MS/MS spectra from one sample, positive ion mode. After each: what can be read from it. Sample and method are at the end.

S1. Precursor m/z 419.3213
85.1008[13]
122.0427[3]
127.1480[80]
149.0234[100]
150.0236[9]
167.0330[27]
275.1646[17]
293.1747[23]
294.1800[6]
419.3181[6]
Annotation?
By mass alone: 127.1480 C9H19+, 85.1008 C6H13+. Retention 8.6 min.

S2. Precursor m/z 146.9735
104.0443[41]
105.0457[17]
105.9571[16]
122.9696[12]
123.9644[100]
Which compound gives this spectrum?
Likely inorganic or metal-containing ion. This scan alone may not settle the call. Retention 9.5 min.

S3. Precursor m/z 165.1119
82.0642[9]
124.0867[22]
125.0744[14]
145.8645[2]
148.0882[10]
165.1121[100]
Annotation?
Ion formula probably C8H13N4+. The call may need more than this one scan. Retention 9.0 min.

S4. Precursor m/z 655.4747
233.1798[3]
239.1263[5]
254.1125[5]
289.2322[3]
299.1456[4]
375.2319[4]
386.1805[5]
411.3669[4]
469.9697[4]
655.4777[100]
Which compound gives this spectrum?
Ion formula probably C37H67O9+. This scan alone may not settle the call. Retention 8.6 min.

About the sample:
MS platform: maXis
Run type: blank
Data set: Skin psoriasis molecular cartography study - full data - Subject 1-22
Keywords: Skin, Psoriasis
